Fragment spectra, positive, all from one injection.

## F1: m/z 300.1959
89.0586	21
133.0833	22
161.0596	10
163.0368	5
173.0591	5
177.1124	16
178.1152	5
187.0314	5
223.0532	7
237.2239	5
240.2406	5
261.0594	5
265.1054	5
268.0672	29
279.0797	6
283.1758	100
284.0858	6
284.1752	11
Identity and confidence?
Tentative composition C19H26NO2+. Much of the strong signal is not assigned to this ion. tR 132 s.

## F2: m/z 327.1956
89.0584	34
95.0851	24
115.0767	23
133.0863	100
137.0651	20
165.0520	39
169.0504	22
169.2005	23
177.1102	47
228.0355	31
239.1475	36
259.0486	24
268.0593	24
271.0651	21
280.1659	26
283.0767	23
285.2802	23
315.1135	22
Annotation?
Tentative composition C18H31O3S+. The call may need more than this one scan. Much of the strong signal is not assigned to this ion. tR 134 s.

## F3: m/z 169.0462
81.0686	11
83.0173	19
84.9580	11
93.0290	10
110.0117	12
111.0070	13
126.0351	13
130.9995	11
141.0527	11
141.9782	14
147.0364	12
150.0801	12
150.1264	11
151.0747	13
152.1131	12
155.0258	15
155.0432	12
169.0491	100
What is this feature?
Tentative composition C6H10NaO4+. The call may need more than this one scan. Much of the strong signal is not assigned to this ion. tR 135 s.

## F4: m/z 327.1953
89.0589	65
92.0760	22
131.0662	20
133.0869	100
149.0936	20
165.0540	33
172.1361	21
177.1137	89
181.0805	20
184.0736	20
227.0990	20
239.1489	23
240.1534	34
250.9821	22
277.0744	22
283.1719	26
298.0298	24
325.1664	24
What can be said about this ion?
Tentative composition C18H31O3S+. The call may need more than this one scan. tR 139 s.

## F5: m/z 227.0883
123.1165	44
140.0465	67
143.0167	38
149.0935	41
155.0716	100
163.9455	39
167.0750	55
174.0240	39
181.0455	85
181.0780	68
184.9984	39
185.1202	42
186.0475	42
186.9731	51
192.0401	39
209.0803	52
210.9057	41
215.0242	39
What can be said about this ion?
Tentative composition C11H15O5+. A better scan would help confirm this. Much of the strong signal is not assigned to this ion. tR 150 s.

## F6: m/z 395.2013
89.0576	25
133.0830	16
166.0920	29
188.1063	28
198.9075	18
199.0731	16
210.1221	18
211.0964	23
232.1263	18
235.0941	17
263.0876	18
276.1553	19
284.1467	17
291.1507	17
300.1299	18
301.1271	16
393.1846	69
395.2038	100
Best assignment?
Composition C19H32NaO7+; not identified further. Another ion of the same compound would help confirm this. tR 190 s.

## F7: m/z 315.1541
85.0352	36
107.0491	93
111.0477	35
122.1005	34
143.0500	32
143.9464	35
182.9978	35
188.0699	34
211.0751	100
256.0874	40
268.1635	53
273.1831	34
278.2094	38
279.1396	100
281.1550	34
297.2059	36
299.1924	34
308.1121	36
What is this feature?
Tentative composition C19H23O4+. A better scan would help confirm this. Much of the strong signal is not assigned to this ion. tR 213 s.

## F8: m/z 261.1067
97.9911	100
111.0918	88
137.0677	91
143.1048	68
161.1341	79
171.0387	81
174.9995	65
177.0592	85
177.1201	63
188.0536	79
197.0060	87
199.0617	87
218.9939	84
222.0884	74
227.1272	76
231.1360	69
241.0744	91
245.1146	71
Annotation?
Tentative composition C13H18NaO4+. Another ion of the same compound would help confirm this. Much of the strong signal is not assigned to this ion. tR 240 s.

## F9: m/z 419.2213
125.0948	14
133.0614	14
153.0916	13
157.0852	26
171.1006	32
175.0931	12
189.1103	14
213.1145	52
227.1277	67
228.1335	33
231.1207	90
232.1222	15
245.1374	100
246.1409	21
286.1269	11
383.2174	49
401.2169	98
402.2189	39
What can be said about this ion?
Tentative composition C20H35O9+. tR 247 s.
Fragment ions: 401.2169 = C20H33O8+ (H2O lost) | 245.1374 = C12H21O5+ | 231.1207 = C11H19O5+ | 227.1277 = C12H19O4+ | 189.1103 = C9H17O4+ | 171.1006 = C9H15O3+ | 157.0852 = C8H13O3+ | 153.0916 = C9H13O2+ | 125.0948 = C8H13O+

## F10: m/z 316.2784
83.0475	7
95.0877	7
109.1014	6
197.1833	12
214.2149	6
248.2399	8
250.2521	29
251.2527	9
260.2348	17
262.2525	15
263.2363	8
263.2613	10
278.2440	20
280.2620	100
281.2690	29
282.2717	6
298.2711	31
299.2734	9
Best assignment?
Tentative composition C18H38NO3+. (p = 0.71). tR 292 s.
Fragment ions: 298.2711 = C18H36NO2+ (H2O lost) | 280.2620 = C18H34NO+ (2 H2O lost) | 263.2363 = C18H31O+ (2 H2O + NH3 lost) | 262.2525 = C18H32N+ (3 H2O lost) | 250.2521 = C17H32N+ (CH6O3 lost) | 248.2399 = C17H30N+ (CH8O3 lost) | 214.2149 = C13H28NO+ | 109.1014 = C8H13+ | 83.0475 = C5H7O+

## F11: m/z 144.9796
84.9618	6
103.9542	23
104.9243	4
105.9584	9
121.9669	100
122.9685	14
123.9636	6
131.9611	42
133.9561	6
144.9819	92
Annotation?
Reads as inorganic or metal-containing ion. (p = 0.80). tR 474 s.

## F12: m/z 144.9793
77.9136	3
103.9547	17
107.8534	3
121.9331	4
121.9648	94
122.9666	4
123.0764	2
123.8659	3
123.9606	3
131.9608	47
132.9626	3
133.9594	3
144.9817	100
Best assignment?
Reads as inorganic or metal-containing ion. (p = 0.80). tR 509 s.

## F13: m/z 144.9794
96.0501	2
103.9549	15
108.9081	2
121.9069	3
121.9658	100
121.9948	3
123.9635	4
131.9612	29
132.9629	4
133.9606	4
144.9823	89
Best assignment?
Reads as inorganic or metal-containing ion. (p = 0.80). tR 510 s.

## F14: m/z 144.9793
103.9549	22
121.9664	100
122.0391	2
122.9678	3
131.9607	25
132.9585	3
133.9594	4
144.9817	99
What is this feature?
Reads as inorganic or metal-containing ion. (p = 0.80). tR 513 s.

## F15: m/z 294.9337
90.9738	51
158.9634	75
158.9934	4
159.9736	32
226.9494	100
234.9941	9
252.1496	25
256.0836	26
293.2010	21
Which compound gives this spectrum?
Likely salt cluster ion: C4H4O8Na5+. A better scan would help confirm this. (p = 0.88). tR 533 s.

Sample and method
Sample origin: Homo sapiens
Acquired on: maXis
Sample metadata: time: 4 months after first collection (Time2); extract: ethanol-water (1:1); method: maXis Impact, ESI positive; material: hand skin swab
Study: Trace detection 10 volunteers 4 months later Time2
